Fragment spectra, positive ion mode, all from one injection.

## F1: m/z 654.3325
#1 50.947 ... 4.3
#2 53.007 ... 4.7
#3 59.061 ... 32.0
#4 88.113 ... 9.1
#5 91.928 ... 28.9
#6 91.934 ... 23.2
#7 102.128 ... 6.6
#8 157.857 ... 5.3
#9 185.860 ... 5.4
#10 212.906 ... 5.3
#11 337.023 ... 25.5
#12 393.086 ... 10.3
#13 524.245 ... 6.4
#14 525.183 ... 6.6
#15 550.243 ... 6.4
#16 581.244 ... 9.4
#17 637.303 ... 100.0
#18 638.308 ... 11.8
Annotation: Best ion formula, uncertain: C33H54NO8P2+. A better scan would help confirm this. tR 5.4 min.

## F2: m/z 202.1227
#1 145.088 ... 0.9
#2 173.083 ... 1.3
#3 174.091 ... 39.5 "C11H12NO+"
#4 175.095 ... 3.2
#5 202.123 ... 100.0 "C13H16NO+ precursor"
Annotation: [M+H]+ of C13H15NO; best candidate, uncertain: 6-ethoxy-2,4-dimethylquinoline, CCOc1ccc2nc(C)cc(C)c2c1. Class: Quinolines and derivatives. tR 5.4 min.
Possible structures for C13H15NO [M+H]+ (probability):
- 0.67 6-ethoxy-2,4-dimethylquinoline, CCOc1ccc2nc(C)cc(C)c2c1
- 0.33 other

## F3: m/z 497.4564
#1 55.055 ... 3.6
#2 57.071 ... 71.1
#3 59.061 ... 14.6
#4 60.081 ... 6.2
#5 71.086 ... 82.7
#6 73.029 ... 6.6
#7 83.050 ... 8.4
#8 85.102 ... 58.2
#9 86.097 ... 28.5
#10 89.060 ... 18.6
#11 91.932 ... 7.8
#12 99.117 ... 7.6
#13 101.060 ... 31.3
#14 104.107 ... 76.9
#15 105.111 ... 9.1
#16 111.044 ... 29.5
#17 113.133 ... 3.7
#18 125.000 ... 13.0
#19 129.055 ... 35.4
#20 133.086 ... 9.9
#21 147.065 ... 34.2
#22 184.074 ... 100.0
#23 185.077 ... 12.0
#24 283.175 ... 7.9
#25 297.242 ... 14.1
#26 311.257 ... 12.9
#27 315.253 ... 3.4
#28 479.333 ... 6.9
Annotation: Fragments with one fitting formula: 104.107 C5H14NO+, 99.117 C7H15+, 89.060 C4H9O2+, 86.097 C5H12N+, 85.102 C6H13+, 73.029 C3H5O2+, 71.086 C5H11+, 60.081 C3H10N+, 59.061 C2H7N2+, 57.071 C4H9+. Formula: undetermined. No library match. tR 5.4 min.

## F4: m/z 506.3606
#1 57.071 ... 5.8 "C4H9+"
#2 59.061 ... 64.3
#3 60.065 ... 1.5
#4 61.897 ... 1.3
#5 65.039 ... 1.2
#6 71.074 ... 6.9
#7 71.086 ... 2.8
#8 81.071 ... 2.5
#9 83.086 ... 1.4
#10 85.102 ... 2.2
#11 86.097 ... 75.7 "C5H12N+"
#12 88.113 ... 10.6 "C5H14N+"
#13 90.977 ... 2.2
#14 91.928 ... 5.5
#15 91.934 ... 3.3
#16 95.086 ... 5.7 "C7H11+"
#17 102.128 ... 3.0 "C6H16N+"
#18 125.000 ... 14.8 "C2H6O4P+"
#19 137.000 ... 1.5
#20 163.015 ... 20.5 "C5H8O4P+"
#21 181.027 ... 2.7
#22 184.073 ... 12.0
#23 235.873 ... 1.5
#24 447.289 ... 8.8 "C23H44O6P+"
#25 503.812 ... 1.4
#26 506.361 ... 100.0 "C26H53NO6P+ precursor"
Annotation: Best ion formula, uncertain: C26H53NO6P+. Class: Glycerophospholipids. A better scan would help confirm this. tR 5.4 min.

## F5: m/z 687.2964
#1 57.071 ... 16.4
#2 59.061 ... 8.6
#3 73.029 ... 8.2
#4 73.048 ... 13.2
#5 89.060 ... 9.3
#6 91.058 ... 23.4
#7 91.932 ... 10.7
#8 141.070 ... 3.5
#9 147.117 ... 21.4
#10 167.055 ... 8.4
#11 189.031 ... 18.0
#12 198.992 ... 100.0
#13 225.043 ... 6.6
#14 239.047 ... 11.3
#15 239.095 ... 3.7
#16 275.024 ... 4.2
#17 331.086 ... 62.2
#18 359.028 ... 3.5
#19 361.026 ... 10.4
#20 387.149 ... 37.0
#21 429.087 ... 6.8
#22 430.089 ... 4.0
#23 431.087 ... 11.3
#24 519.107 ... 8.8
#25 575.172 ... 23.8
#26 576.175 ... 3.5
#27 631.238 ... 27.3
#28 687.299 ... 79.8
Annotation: Losses from the precursor: C4H8 to 631.238. Fragments with one fitting formula: 147.117 C11H15+, 89.060 C4H9O2+, 73.029 C3H5O2+, 59.061 C2H7N2+, 57.071 C4H9+. Formula: undetermined. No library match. tR 5.5 min.

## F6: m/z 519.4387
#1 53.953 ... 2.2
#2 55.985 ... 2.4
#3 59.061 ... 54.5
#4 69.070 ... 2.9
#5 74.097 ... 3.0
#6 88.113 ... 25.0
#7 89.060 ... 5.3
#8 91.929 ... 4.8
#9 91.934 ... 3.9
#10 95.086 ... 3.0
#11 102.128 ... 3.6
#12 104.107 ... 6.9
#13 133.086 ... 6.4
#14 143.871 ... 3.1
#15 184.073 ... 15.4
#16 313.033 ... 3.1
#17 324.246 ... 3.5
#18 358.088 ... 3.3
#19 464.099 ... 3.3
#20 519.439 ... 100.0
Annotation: The ion is C31H60NaO4+. This ion alone may not settle the call. tR 5.5 min.

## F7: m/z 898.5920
#1 85.067 ... 1.5
#2 86.097 ... 17.2 "C5H12N+"
#3 88.112 ... 1.6
#4 91.930 ... 10.1
#5 101.982 ... 1.4
#6 111.930 ... 1.7
#7 125.000 ... 7.4 "C2H6O4P+"
#8 184.073 ... 100.0
#9 251.172 ... 1.7
#10 544.284 ... 2.1
#11 651.569 ... 2.2
#12 848.559 ... 4.1 "C51H79NO7P+"
#13 866.557 ... 3.0
#14 880.579 ... 3.9
Annotation: Probably PC 44:10;O, C52H84NO9P, as [M+H]+. tR 5.5 min.

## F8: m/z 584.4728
#1 59.050 ... 5.4 "C3H7O+"
#2 59.061 ... 40.3
#3 71.086 ... 8.9 "C5H11+"
#4 73.029 ... 30.2 "C3H5O2+"
#5 87.959 ... 4.9
#6 88.113 ... 100.0
#7 89.060 ... 85.8 "C4H9O2+"
#8 91.928 ... 8.2
#9 91.933 ... 6.0
#10 102.128 ... 22.0
#11 133.086 ... 38.7 "C6H13O3+"
#12 148.919 ... 5.4
#13 177.112 ... 9.7 "C8H17O4+"
#14 200.808 ... 5.4
#15 371.228 ... 24.2 "C16H35O9+"
#16 372.713 ... 6.5
#17 400.950 ... 5.9
#18 426.764 ... 6.1
Annotation: Best ion formula, uncertain: C30H66NO9+. This spectrum alone may not be enough to confirm it. tR 5.5 min.

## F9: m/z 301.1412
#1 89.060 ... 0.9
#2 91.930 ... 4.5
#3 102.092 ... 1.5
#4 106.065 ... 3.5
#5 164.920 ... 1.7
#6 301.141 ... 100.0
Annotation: Fragments with one fitting formula: 106.065 C7H8N+, 89.060 C4H9O2+. Formula: undetermined. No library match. tR 5.5 min.

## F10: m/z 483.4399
#1 54.900 ... 4.6
#2 57.071 ... 97.7 "C4H9+"
#3 59.061 ... 62.5
#4 71.086 ... 100.0 "C5H11+"
#5 81.070 ... 6.4 "C6H9+"
#6 83.086 ... 5.6 "C6H11+"
#7 85.102 ... 74.9 "C6H13+"
#8 88.113 ... 8.0
#9 89.060 ... 82.1
#10 91.932 ... 27.2
#11 99.117 ... 6.5 "C7H15+"
#12 101.060 ... 55.6 "C5H9O2+"
#13 102.128 ... 5.5
#14 104.108 ... 25.6
#15 111.044 ... 50.2 "C6H7O2+"
#16 129.055 ... 55.9 "C6H9O3+"
#17 133.086 ... 45.9
#18 147.065 ... 44.2 "C6H11O4+"
#19 177.112 ... 10.6
#20 184.073 ... 8.9
#21 237.939 ... 5.7
#22 281.913 ... 6.8
#23 283.175 ... 55.5
#24 284.178 ... 10.6
#25 297.243 ... 21.0 "C18H33O3+"
#26 315.253 ... 7.3 "C18H35O4+"
#27 342.307 ... 6.8
Annotation: Likely formula C30H58O4 ([M+H]+, ion C30H59O4+). A better scan would help confirm this. tR 5.5 min.
Possible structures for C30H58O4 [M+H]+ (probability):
- 0.15 bis(10-methylundecyl) hexanedioate, CC(C)CCCCCCCCCOC(=O)CCCCC(=O)OCCCCCCCCCC(C)C
- 0.14 didodecyl hexanedioate, CCCCCCCCCCCCOC(=O)CCCCC(=O)OCCCCCCCCCCCC
- 0.04 bis(2-ethyldecyl) hexanedioate, CCCCCCCCC(CC)COC(=O)CCCCC(=O)OCC(CC)CCCCCCCC
- 0.04 bis(2-butyloctyl) hexanedioate, CCCCCCC(CCCC)COC(=O)CCCCC(=O)OCC(CCCC)CCCCCC
- 0.63 other

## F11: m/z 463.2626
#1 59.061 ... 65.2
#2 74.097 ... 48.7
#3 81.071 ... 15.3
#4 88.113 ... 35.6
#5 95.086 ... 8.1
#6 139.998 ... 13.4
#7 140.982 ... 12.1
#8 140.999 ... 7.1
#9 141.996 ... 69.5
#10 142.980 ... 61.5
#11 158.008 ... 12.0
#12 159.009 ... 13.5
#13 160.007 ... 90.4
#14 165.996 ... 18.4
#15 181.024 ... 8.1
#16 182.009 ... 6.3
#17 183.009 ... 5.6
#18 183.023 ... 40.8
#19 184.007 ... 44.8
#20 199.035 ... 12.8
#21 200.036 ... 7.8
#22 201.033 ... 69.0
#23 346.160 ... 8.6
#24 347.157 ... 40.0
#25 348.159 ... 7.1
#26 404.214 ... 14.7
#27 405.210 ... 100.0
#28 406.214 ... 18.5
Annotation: Fragments with one fitting formula: 95.086 C7H11+, 88.113 C5H14N+, 81.071 C6H9+, 74.097 C4H12N+, 59.061 C2H7N2+. Candidate ion formulas, none certain: C25H39N2O4S+ 0.20. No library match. tR 5.5 min.

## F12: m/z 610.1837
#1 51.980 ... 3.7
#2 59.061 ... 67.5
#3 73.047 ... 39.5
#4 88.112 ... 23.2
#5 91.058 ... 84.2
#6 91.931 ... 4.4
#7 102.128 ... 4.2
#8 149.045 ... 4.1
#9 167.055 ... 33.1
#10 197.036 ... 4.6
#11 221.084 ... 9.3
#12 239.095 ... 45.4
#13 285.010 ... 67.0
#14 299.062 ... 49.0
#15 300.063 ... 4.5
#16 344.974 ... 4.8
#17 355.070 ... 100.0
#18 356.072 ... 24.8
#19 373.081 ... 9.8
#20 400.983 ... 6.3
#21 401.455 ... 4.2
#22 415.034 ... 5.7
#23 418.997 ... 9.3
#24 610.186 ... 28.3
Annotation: Likely siloxane background ion. tR 5.6 min.

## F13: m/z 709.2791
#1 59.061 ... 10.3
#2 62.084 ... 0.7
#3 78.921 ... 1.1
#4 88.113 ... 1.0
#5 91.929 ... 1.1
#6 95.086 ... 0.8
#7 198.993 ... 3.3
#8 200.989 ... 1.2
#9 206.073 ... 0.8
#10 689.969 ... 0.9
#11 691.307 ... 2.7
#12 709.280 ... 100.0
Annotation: Fragments with one fitting formula: 95.086 C7H11+, 88.113 C5H14N+, 59.061 C2H7N2+. Formula: undetermined. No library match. tR 5.6 min.

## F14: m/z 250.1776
#1 76.085 ... 1.4
#2 81.070 ... 2.3
#3 86.097 ... 19.0 "C5H12N+"
#4 91.932 ... 15.5
#5 105.963 ... 2.8
#6 118.087 ... 2.3
#7 118.123 ... 43.8 "C6H16NO+"
#8 119.126 ... 3.9
#9 132.138 ... 100.0 "C7H18NO+"
#10 132.905 ... 3.0
#11 133.142 ... 17.1
#12 149.023 ... 20.5
#13 149.953 ... 4.0
#14 167.964 ... 8.3
#15 222.091 ... 2.6
#16 250.178 ... 56.5 "C13H25NNaO2+ precursor"
Annotation: Likely formula C13H25NO2 ([M+Na]+, ion C13H25NNaO2+). This ion alone may not settle the call. tR 5.6 min.

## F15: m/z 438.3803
#1 59.061 ... 8.7
#2 60.082 ... 1.7
#3 88.113 ... 6.4
#4 89.060 ... 28.7
#5 90.977 ... 1.9
#6 91.932 ... 3.3
#7 102.128 ... 100.0
#8 103.132 ... 2.1
#9 133.086 ... 16.9
#10 151.096 ... 1.7
#11 221.242 ... 1.3
#12 234.288 ... 1.4
#13 239.149 ... 30.2 "C10H23O6+"
#14 240.153 ... 1.6
#15 417.897 ... 1.8
Annotation: Best ion formula, uncertain: C23H52NO6+. Class: Organooxygen compounds. tR 5.6 min.

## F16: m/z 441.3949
#1 55.055 ... 1.6
#2 57.071 ... 17.6 "C4H9+"
#3 59.061 ... 100.0
#4 66.041 ... 1.5
#5 71.086 ... 20.9 "C5H11+"
#6 85.029 ... 2.0
#7 85.102 ... 13.3 "C6H13+"
#8 87.045 ... 3.2
#9 88.113 ... 9.1
#10 89.060 ... 1.9
#11 90.978 ... 1.7
#12 91.931 ... 4.0
#13 101.060 ... 22.3 "C5H9O2+"
#14 102.128 ... 2.8
#15 111.045 ... 20.0 "C6H7O2+"
#16 113.133 ... 1.7
#17 129.055 ... 23.5 "C6H9O3+"
#18 147.066 ... 17.6 "C6H11O4+"
#19 241.180 ... 2.1
#20 257.839 ... 1.8
#21 278.824 ... 2.6
#22 289.248 ... 1.6
#23 311.258 ... 2.7
#24 379.841 ... 1.7
Annotation: Likely formula C27H52O4 ([M+H]+, ion C27H53O4+). Class: Fatty Acyls. tR 5.6 min.
Possible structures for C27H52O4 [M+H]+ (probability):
- 0.14 CCCCCCCCCCCCCOC(=O)CCCCC(=O)OCCCCCCCC (in silico)
- 0.86 other

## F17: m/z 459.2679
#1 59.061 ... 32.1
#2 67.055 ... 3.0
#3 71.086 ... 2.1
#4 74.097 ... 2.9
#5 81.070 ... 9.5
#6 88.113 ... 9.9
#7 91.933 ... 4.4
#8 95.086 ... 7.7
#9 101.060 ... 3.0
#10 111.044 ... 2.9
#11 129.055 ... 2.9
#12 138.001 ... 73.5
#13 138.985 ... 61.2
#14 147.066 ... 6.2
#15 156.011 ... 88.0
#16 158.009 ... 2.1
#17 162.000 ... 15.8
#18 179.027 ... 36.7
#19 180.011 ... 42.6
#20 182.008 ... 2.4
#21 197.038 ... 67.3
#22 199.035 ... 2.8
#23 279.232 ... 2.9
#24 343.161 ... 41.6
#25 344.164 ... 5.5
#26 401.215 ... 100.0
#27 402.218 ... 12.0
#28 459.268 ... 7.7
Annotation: Fragments with one fitting formula: 95.086 C7H11+, 88.113 C5H14N+, 81.070 C6H9+, 59.061 C2H7N2+. Candidate ion formulas, none certain: C26H39N2O3S+ 0.17. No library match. tR 5.7 min.

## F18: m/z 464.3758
#1 57.070 ... 3.1
#2 59.061 ... 45.6
#3 74.097 ... 100.0 "C4H12N+"
#4 88.113 ... 36.5 "C5H14N+"
#5 90.977 ... 3.1
#6 91.933 ... 3.4
#7 93.070 ... 6.3 "C7H9+"
#8 107.086 ... 4.8 "C8H11+"
#9 109.102 ... 3.4
#10 119.086 ... 4.3 "C9H11+"
#11 121.102 ... 3.8
#12 131.085 ... 3.4
#13 138.000 ... 3.5
#14 140.982 ... 3.7
#15 141.996 ... 5.3
#16 142.980 ... 4.1
#17 149.096 ... 2.8
#18 158.008 ... 3.2
#19 160.006 ... 4.4
#20 163.148 ... 5.3 "C12H19+"
#21 171.137 ... 3.6
#22 184.007 ... 3.5
#23 201.033 ... 5.0
#24 205.159 ... 4.1 "C14H21O+"
#25 223.170 ... 15.6 "C14H23O2+"
#26 237.165 ... 10.3 "C18H21+"
#27 405.214 ... 3.1
#28 407.229 ... 3.7
Annotation: Best ion formula, uncertain: C28H50NO4+. A better scan would help confirm this. tR 5.7 min.

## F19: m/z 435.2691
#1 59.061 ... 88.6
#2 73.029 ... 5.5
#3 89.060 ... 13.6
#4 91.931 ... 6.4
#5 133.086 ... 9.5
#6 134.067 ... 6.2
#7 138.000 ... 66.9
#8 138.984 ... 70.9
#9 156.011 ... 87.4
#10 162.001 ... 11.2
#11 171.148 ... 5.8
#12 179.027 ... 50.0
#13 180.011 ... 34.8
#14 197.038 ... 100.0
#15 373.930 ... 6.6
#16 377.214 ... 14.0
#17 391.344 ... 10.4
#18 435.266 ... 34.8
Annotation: Fragments with one fitting formula: 89.060 C4H9O2+, 73.029 C3H5O2+, 59.061 C2H7N2+. Candidate ion formulas, none certain: C24H39N2O3S+ 0.09. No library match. tR 5.7 min.

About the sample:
Sample origin: Homo sapiens
Mass spectrometer: Q-Exactive
Preparation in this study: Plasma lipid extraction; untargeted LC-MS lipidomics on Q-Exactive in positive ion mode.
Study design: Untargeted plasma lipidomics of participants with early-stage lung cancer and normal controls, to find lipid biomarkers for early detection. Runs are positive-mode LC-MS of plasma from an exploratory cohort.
Run details: clinical group: normal control; method: positive mode LC-MS, Q-Exactive; material: plasma
Project: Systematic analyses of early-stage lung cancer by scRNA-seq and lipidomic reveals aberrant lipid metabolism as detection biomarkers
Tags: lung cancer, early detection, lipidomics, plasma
